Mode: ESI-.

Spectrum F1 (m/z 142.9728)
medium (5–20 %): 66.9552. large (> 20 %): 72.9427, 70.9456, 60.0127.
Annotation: Reads as inorganic or metal-containing ion. The spectrum may be mixed. Elutes at 121 s. CE 35.

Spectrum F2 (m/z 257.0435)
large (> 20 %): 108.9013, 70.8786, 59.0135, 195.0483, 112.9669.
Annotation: Reads as inorganic or metal-containing ion. Elutes at 123 s. CE 35.

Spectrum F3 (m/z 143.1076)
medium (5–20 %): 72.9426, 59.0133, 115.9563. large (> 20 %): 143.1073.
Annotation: The ion is C8H15O2-. A better scan would help confirm this. The spectrum may be mixed. Elutes at 122 s. CE 35.

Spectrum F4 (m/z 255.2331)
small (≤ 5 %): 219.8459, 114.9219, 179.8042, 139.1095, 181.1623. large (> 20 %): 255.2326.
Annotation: The ion is C16H31O2-. A better scan would help confirm this. Elutes at 123 s. CE 35.

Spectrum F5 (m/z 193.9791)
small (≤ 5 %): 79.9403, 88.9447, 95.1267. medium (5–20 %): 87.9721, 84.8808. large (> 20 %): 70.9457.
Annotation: Reads as inorganic or metal-containing ion. Elutes at 121 s. CE 35.

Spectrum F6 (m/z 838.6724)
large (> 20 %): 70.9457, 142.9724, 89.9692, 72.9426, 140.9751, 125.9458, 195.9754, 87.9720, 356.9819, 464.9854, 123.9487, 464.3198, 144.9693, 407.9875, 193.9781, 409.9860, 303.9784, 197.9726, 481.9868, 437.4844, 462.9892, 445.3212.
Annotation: Reads as multiply charged ion. Another ion of the same compound would help confirm this. The spectrum may be mixed. Elutes at 122 s. CE 35.

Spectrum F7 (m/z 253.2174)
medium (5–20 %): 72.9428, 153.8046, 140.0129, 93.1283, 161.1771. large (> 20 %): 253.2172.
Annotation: Tentative composition C16H29O2-. A better scan would help confirm this. Elutes at 123 s. CE 35.

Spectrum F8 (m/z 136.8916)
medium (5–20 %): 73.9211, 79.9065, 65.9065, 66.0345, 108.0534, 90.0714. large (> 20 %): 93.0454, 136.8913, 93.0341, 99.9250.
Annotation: Reads as inorganic or metal-containing ion. A better scan would help confirm this. The spectrum may be mixed. Elutes at 122 s. CE 35.

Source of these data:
Organism or sample type: Vibrio cholerae
MS platform: Thermo Fusion Orbitrap
Method: hilic neg
Material: bacterial cells
Strain: N16961 background
Sample: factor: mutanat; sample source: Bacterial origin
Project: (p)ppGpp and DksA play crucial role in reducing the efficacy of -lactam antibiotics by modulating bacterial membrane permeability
